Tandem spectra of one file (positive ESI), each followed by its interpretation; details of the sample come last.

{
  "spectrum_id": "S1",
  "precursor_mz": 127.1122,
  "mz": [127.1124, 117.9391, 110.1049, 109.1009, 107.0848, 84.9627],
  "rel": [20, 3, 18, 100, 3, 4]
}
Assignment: Ion C8H15O+, likely [M+H]+ of C8H14O; structure open. Confidence 0.73. Elutes at 134 s.
Peak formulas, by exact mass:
  127.1124 C8H15O+ (precursor)
  109.1009 C8H13+ (H2O lost)

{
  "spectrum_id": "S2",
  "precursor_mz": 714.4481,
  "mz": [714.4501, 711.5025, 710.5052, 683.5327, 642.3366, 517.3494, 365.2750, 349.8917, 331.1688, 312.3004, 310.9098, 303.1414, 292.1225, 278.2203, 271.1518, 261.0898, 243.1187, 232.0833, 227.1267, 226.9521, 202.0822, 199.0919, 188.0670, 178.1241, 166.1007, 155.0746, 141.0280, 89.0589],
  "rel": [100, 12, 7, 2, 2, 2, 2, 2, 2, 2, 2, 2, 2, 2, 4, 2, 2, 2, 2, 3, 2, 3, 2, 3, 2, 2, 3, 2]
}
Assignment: By mass alone: 141.0280 C5H5N2O3+, 89.0589 C4H9O2+. Often a marker: 89.0589 (polyethylene glycol unit); isomers are possible. Formula: undetermined. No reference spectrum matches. Elutes at 878 s.

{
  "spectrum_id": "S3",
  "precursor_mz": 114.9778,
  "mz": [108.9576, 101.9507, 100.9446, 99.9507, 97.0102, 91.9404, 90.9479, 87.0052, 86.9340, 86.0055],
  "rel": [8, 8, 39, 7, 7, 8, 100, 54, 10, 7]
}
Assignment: Reads as inorganic or metal-containing ion. Confidence 0.80. Elutes at 898 s.

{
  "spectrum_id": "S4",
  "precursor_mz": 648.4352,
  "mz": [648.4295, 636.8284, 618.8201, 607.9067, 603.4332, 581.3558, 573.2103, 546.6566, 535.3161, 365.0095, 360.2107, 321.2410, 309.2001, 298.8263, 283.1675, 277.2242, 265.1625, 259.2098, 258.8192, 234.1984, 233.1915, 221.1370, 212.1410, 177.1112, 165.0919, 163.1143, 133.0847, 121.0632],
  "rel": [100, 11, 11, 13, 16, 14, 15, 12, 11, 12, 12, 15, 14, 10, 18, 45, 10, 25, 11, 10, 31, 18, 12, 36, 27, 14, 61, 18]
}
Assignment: Tentative composition C34H63O11+. What was isolated is the M+1 isotope of that ion. Elutes at 710 s.

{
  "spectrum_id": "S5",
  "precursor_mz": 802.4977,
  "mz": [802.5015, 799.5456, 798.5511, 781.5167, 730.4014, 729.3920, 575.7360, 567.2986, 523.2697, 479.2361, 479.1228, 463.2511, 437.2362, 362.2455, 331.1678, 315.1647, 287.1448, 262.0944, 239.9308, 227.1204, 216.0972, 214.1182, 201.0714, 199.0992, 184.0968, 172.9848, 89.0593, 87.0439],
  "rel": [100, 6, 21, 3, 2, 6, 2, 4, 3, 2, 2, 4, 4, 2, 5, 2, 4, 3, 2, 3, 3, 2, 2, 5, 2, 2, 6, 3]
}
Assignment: By mass alone: 89.0593 C4H9O2+, 87.0439 C4H7O2+. Often a marker: 89.0593 (polyethylene glycol unit); isomers are possible. Formula: undetermined. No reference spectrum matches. Elutes at 628 s.

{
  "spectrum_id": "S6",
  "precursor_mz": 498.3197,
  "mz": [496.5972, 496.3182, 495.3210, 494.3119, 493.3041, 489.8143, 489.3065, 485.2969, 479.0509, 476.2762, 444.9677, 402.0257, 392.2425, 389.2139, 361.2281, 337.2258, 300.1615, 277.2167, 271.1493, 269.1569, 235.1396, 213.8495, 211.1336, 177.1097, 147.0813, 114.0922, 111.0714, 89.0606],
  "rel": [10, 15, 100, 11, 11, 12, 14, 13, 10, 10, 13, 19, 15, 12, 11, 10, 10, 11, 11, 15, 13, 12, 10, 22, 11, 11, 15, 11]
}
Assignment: By mass alone: 114.0922 C6H12NO+, 89.0606 C4H9O2+. Formula: undetermined. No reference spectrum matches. Elutes at 538 s.

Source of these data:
Organism: Citrus sinensis
Mass spectrometer: maXis 4G
Extract: ethanol (100%)
Material: leaf
Dataset: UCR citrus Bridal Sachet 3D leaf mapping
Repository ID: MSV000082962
